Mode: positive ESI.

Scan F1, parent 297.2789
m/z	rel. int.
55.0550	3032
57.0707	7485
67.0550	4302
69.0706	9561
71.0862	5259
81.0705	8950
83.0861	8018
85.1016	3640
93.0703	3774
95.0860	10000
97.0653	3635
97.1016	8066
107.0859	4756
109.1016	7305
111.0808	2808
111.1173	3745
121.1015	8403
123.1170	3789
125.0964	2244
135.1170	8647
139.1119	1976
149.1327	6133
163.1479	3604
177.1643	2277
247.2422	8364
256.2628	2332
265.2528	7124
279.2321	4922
A weak lead: FA 18:1 methyl ester, C19H36O2, [M+H]+. Estimated probability 0.64. Observed at 412 s.
Peak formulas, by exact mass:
- 265.2528: C18H33O+ loss of CH4O
- 247.2422: C18H31+ loss of CH6O2
- 163.1479: C12H19+ loss of C7H18O2
- 149.1327: C11H17+ loss of C8H20O2
- 139.1119: C9H15O+ loss of C10H22O
- 135.1170: C10H15+ loss of C9H22O2
- 125.0964: C8H13O+ loss of C11H24O
- 123.1170: C9H15+ loss of C10H22O2
- 121.1015: C9H13+ loss of C10H24O2
- 111.1173: C8H15+ loss of C11H22O2
- 111.0808: C7H11O+ loss of C12H26O
- 109.1016: C8H13+ loss of C11H24O2
- 107.0859: C8H11+ loss of C11H26O2
- 97.1016: C7H13+
- 97.0653: C6H9O+
- 95.0860: C7H11+
- 93.0703: C7H9+
- 85.1016: C6H13+
- 83.0861: C6H11+
- 81.0705: C6H9+
- 71.0862: C5H11+
- 69.0706: C5H9+
- 67.0550: C5H7+
- 57.0707: C4H9+
- 55.0550: C4H7+

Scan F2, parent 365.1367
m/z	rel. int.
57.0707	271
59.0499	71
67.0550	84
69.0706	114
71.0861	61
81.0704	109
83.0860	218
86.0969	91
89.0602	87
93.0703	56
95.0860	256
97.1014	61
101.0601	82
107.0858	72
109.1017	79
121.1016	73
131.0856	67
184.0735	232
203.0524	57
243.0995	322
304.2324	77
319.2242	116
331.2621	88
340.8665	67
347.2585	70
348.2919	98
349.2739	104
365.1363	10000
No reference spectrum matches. No confident formula. Fragments with one fitting formula: 131.0856 C10H11+, 121.1016 C9H13+, 109.1017 C8H13+, 107.0858 C8H11+, 97.1014 C7H13+, 95.0860 C7H11+, 93.0703 C7H9+, 89.0602 C4H9O2+, 86.0969 C5H12N+, 83.0860 C6H11+, 81.0704 C6H9+, 71.0861 C5H11+, 69.0706 C5H9+, 67.0550 C5H7+, 59.0499 C3H7O+, 57.0707 C4H9+. Observed at 425 s.

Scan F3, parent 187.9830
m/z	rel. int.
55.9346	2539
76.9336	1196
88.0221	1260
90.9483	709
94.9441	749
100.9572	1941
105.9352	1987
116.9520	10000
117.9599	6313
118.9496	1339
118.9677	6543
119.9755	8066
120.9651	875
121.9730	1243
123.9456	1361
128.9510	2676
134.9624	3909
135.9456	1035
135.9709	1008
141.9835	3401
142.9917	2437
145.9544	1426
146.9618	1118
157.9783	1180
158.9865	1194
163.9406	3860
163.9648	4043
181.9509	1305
Likely inorganic or metal-containing ion. Estimated probability 0.80. Observed at 388 s.

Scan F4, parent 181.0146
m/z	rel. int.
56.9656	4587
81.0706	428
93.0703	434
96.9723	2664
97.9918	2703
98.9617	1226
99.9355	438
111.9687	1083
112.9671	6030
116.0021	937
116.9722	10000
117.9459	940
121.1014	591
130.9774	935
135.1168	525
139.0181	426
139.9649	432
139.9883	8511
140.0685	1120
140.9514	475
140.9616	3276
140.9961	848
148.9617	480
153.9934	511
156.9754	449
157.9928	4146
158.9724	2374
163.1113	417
Likely inorganic or metal-containing ion. Estimated probability 0.80. Observed at 312 s.

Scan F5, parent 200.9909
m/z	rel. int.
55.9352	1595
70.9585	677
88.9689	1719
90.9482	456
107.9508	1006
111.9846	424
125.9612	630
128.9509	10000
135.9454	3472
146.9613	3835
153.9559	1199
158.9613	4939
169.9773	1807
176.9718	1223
Likely inorganic or metal-containing ion. Estimated probability 0.80. Observed at 297 s.

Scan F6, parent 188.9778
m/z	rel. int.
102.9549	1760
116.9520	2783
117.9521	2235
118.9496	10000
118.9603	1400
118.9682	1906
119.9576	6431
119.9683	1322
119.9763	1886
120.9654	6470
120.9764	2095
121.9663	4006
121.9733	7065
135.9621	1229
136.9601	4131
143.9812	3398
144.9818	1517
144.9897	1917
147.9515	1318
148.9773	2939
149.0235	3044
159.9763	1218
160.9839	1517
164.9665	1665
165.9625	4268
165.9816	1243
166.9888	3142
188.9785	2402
Likely inorganic or metal-containing ion. Estimated probability 0.80. Observed at 427 s.

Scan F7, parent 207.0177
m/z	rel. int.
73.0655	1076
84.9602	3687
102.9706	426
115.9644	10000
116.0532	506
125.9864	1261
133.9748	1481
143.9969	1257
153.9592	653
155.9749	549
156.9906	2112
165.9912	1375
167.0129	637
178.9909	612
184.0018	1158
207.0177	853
Likely inorganic or metal-containing ion. This scan alone may not settle the call. Estimated probability 0.77. Observed at 403 s.

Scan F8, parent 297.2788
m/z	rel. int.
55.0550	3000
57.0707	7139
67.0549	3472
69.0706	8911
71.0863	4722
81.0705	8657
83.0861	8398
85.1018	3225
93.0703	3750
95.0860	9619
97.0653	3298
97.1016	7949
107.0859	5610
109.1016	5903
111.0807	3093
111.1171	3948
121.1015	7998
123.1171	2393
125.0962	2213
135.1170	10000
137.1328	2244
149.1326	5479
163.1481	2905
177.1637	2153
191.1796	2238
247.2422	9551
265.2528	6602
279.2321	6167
A weak lead: FA 18:1 methyl ester, C19H36O2, [M+H]+. Estimated probability 0.64. Observed at 371 s.
Peak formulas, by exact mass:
- 265.2528: C18H33O+ loss of CH4O
- 247.2422: C18H31+ loss of CH6O2
- 163.1481: C12H19+ loss of C7H18O2
- 149.1326: C11H17+ loss of C8H20O2
- 137.1328: C10H17+ loss of C9H20O2
- 135.1170: C10H15+ loss of C9H22O2
- 125.0962: C8H13O+ loss of C11H24O
- 123.1171: C9H15+ loss of C10H22O2
- 121.1015: C9H13+ loss of C10H24O2
- 111.1171: C8H15+ loss of C11H22O2
- 111.0807: C7H11O+ loss of C12H26O
- 109.1016: C8H13+ loss of C11H24O2
- 107.0859: C8H11+ loss of C11H26O2
- 97.1016: C7H13+
- 97.0653: C6H9O+
- 95.0860: C7H11+
- 93.0703: C7H9+
- 85.1018: C6H13+
- 83.0861: C6H11+
- 81.0705: C6H9+
- 71.0863: C5H11+
- 69.0706: C5H9+
- 67.0549: C5H7+
- 57.0707: C4H9+
- 55.0550: C4H7+

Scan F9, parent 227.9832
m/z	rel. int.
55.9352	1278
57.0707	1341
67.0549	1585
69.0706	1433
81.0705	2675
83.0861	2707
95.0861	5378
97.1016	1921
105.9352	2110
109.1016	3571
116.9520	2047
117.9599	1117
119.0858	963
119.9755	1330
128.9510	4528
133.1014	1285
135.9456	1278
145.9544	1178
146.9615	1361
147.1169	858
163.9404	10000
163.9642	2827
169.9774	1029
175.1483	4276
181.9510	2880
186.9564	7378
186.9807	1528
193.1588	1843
Likely iron adduct ion: FeC6H8N2O4+. Estimated probability 0.90. Observed at 360 s.

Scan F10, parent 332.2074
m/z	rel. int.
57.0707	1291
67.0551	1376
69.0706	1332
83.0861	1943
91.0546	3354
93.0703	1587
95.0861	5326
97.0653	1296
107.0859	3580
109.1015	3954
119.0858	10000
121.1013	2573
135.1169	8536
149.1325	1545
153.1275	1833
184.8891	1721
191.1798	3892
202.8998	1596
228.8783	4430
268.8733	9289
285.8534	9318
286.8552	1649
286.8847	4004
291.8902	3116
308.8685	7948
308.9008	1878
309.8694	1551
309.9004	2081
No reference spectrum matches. No confident formula. Fragments with one fitting formula: 149.1325 C11H17+, 135.1169 C10H15+, 121.1013 C9H13+, 119.0858 C9H11+, 109.1015 C8H13+, 107.0859 C8H11+, 95.0861 C7H11+, 93.0703 C7H9+, 91.0546 C7H7+, 83.0861 C6H11+, 69.0706 C5H9+, 67.0551 C5H7+, 57.0707 C4H9+. Observed at 402 s.

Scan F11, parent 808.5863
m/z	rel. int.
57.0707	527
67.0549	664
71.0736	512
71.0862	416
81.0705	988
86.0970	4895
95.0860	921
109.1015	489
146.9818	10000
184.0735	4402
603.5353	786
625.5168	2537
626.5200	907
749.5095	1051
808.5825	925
Tentative composition C44H84NNaO8P+. Estimated probability 0.77. Observed at 411 s.
Peak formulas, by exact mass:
- 808.5825: C44H84NNaO8P+ (precursor)
- 749.5095: C41H75NaO8P+ loss of C3H9N
- 146.9818: C2H5NaO4P+
- 109.1015: C8H13+
- 95.0860: C7H11+
- 86.0970: C5H12N+
- 81.0705: C6H9+
- 71.0862: C5H11+
- 67.0549: C5H7+
- 57.0707: C4H9+

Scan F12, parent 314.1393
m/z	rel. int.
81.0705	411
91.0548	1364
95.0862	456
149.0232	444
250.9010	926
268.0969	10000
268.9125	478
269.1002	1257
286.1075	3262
Likely Coumarin 314, CCOC(=O)c1cc2cc3c4c(c2oc1=O)CCCN4CCC3 (C18H19NO4, [M+H]+). Class: Coumarins and derivatives. Estimated probability 0.85. Observed at 359 s.
Possible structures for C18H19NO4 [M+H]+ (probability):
- Coumarin 314, CCOC(=O)c1cc2cc3c4c(c2oc1=O)CCCN4CCC3 0.85
- something else 0.15
Peak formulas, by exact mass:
- 286.1075: C16H16NO4+ loss of C2H4
- 268.0969: C16H14NO3+ loss of C2H6O
- 149.0232: C8H5O3+ loss of C10H15NO
- 95.0862: C7H11+
- 91.0548: C7H7+ benzyl/tropylium
- 81.0705: C6H9+

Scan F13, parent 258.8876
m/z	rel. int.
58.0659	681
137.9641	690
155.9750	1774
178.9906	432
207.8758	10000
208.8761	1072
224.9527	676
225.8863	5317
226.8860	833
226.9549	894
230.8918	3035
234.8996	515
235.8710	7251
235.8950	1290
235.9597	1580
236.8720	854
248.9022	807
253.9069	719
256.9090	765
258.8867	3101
Likely iron adduct ion: Fe2C4H5NO5+. Estimated probability 0.76. Observed at 366 s.

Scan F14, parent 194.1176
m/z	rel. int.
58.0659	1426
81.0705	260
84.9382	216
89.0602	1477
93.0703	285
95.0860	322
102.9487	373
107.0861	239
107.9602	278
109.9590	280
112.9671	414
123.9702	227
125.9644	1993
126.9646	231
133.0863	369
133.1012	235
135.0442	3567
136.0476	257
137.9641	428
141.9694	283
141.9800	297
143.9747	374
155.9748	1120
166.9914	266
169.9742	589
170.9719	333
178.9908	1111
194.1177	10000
Composition C11H16NO2+; not identified further. Observed at 312 s.

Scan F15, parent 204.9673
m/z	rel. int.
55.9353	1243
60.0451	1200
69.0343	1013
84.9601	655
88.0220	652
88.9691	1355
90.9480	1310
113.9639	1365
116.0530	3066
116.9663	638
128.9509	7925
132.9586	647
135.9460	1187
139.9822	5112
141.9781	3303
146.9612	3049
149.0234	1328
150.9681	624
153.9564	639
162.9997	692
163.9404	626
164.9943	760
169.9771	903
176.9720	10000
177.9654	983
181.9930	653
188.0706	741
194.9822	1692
Likely inorganic or metal-containing ion. Estimated probability 0.80. Observed at 273 s.

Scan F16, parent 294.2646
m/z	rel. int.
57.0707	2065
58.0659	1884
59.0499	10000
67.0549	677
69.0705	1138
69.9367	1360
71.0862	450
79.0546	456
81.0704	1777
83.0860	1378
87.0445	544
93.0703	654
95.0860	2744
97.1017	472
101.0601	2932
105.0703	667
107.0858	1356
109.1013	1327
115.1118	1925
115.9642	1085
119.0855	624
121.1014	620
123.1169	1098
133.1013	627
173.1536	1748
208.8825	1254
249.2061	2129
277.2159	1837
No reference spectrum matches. No confident formula. Fragments with one fitting formula: 93.0703 C7H9+, 87.0445 C4H7O2+, 83.0860 C6H11+, 81.0704 C6H9+, 69.0705 C5H9+, 67.0549 C5H7+, 59.0499 C3H7O+, 58.0659 C3H8N+, 57.0707 C4H9+. Observed at 315 s.

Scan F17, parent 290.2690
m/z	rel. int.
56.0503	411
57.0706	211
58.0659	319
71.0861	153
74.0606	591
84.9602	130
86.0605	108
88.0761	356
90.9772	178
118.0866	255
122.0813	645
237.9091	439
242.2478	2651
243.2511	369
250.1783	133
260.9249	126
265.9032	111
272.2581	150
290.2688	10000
Likely formula C16H35NO3 ([M+H]+, ion C16H36NO3+). Estimated probability 0.89. Observed at 321 s.
Possible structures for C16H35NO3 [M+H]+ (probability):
- N,N-bis(2-hydroxyethyl)dodecan-1-amine oxide, CCCCCCCCCCCC[N+]([O-])(CCO)CCO 0.49
- something else 0.51
Peak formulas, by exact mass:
- 290.2688: C16H36NO3+ (precursor)
- 272.2581: C16H34NO2+ loss of H2O
- 242.2478: C15H32NO+ loss of CH4O2
- 122.0813: C4H12NO3+ loss of C12H24
- 118.0866: C5H12NO2+ loss of C11H24O
- 88.0761: C4H10NO+
- 86.0605: C4H8NO+
- 74.0606: C3H8NO+
- 71.0861: C5H11+
- 58.0659: C3H8N+
- 57.0706: C4H9+
- 56.0503: C3H6N+

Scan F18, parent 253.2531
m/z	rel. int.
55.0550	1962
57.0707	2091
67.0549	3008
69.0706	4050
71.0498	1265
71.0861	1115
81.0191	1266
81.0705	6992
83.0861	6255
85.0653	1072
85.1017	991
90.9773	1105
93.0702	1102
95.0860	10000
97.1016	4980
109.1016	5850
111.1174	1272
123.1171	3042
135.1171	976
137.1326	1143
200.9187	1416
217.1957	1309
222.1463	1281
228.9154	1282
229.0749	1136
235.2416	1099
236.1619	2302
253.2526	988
Likely formula C17H32O ([M+H]+, ion C17H33O+). Estimated probability 0.81. Observed at 298 s.
Peak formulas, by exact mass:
- 253.2526: C17H33O+ (precursor)
- 235.2416: C17H31+ loss of H2O
- 137.1326: C10H17+ loss of C7H16O
- 135.1171: C10H15+ loss of C7H18O
- 123.1171: C9H15+ loss of C8H18O
- 111.1174: C8H15+ loss of C9H18O
- 109.1016: C8H13+ loss of C9H20O
- 97.1016: C7H13+ loss of C10H20O
- 95.0860: C7H11+ loss of C10H22O
- 93.0702: C7H9+ loss of C10H24O
- 85.1017: C6H13+ loss of C11H20O
- 85.0653: C5H9O+ loss of C12H24
- 83.0861: C6H11+ loss of C11H22O
- 81.0705: C6H9+ loss of C11H24O
- 71.0861: C5H11+ loss of C12H22O
- 71.0498: C4H7O+ loss of C13H26
- 69.0706: C5H9+ loss of C12H24O
- 67.0549: C5H7+ loss of C12H26O
- 57.0707: C4H9+ loss of C13H24O
- 55.0550: C4H7+ loss of C13H26O

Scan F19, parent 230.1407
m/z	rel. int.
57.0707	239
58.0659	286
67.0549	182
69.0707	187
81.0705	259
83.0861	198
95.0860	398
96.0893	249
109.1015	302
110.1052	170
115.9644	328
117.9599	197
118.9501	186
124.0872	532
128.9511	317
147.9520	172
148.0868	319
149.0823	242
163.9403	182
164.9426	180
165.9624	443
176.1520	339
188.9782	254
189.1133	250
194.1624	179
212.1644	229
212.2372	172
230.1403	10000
Tentative composition C12H16N5+. The call may need more than this one scan. Observed at 407 s.

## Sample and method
MS platform: Q Exactive
Method: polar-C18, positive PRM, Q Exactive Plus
Run type: blank
Data set: Massive UTEP BB Pos PRM 04192019
